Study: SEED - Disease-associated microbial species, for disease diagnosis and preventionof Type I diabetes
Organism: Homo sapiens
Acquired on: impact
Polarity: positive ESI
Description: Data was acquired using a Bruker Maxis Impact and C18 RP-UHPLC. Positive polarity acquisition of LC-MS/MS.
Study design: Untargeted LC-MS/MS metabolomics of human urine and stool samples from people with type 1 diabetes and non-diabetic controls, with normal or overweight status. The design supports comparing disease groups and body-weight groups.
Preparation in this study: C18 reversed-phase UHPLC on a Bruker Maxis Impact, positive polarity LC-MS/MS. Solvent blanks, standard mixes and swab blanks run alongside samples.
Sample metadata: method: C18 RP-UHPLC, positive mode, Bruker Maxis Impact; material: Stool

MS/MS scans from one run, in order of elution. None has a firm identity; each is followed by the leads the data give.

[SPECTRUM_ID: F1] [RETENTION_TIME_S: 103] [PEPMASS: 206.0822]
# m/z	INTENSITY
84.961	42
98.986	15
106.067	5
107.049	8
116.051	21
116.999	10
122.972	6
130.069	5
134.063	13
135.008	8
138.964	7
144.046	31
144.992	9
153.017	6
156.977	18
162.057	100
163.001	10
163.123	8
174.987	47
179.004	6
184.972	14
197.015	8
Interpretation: Likely formula C11H11NO3 ([M+H]+, ion C11H12NO3+). Much of the strong signal is not assigned to this ion.

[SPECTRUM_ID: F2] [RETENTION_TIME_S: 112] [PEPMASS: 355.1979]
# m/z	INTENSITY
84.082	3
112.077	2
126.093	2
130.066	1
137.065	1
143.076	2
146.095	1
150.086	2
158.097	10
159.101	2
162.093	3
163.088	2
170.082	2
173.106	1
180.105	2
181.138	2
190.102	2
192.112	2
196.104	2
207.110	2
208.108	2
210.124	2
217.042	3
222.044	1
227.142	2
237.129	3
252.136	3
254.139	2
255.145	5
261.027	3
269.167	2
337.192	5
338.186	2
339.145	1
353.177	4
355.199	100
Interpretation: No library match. Formula: undetermined. Fragments with one fitting formula: 158.097 C11H12N+, 130.066 C9H8N+, 126.093 C7H12NO+, 84.082 C5H10N+. Possible markers: 84.082 (lysine or pipecolate immonium).

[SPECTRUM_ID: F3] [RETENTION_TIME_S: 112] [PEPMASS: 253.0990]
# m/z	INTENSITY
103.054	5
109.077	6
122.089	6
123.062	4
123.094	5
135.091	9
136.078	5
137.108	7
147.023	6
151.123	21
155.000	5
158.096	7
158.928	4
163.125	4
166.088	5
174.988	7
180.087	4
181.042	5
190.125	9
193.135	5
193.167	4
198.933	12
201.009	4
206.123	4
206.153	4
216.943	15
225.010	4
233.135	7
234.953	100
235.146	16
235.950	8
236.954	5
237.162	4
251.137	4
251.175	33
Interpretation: Best ion formula, uncertain: C15H13N2O2+. This spectrum alone may not be enough to confirm it. Much of the strong signal is not assigned to this ion.

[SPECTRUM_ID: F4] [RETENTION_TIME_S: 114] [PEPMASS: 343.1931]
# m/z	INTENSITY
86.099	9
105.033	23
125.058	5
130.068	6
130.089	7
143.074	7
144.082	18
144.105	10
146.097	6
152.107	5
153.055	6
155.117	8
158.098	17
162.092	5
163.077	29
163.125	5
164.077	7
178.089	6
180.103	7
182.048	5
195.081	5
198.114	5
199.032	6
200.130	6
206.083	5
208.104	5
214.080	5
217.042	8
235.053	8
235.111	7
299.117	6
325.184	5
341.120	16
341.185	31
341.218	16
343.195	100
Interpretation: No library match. Formula: undetermined. Neutral losses: H2O to 325.184. Fragments with one fitting formula: 158.098 C11H12N+, 144.082 C10H10N+.

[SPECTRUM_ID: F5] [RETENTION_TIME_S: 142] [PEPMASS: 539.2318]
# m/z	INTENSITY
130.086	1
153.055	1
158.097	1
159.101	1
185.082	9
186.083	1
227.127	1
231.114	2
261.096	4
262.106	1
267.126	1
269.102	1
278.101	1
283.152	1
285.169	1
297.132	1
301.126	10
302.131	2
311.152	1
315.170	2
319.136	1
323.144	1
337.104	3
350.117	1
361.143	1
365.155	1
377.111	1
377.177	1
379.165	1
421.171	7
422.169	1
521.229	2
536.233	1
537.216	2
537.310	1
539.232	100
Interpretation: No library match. Formula: undetermined. Neutral losses: C6H10O5 to 377.177. Fragments with one fitting formula: 158.097 C11H12N+.

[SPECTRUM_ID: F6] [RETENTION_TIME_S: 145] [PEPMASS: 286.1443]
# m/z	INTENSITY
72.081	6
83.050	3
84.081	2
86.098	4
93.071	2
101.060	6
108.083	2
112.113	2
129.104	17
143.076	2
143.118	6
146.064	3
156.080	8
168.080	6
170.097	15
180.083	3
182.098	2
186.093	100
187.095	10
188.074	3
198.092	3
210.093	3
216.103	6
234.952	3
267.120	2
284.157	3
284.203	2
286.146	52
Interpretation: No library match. Candidate ion formulas, none certain: C17H20NO3+ 0.44. Fragments with one fitting formula: 72.081 C4H10N+.

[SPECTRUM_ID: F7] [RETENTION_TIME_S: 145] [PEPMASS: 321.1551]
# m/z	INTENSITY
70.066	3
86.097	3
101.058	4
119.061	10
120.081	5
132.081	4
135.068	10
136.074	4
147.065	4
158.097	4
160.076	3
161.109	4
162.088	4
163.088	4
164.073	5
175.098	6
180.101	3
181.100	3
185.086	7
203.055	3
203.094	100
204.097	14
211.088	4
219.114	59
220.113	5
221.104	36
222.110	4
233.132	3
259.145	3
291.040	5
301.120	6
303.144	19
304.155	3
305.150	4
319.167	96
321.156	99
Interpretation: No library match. Formula: undetermined. Neutral losses: H2O to 303.144. Fragments with one fitting formula: 119.061 C7H7N2+.

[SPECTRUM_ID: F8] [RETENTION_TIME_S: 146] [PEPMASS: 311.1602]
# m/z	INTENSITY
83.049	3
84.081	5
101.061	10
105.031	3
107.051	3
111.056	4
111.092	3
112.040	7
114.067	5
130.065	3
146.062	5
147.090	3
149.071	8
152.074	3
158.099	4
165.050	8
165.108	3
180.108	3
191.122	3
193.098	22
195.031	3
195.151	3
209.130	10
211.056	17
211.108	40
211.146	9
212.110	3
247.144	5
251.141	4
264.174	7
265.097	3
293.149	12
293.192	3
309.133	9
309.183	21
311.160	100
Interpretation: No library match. Formula: undetermined. Neutral losses: H2O to 293.149, CH2O2 + H2O to 247.144. Fragments with one fitting formula: 158.099 C11H12N+, 112.040 C5H6NO2+, 111.092 C6H11N2+, 111.056 C5H7N2O+, 107.051 C7H7O+, 84.081 C5H10N+.
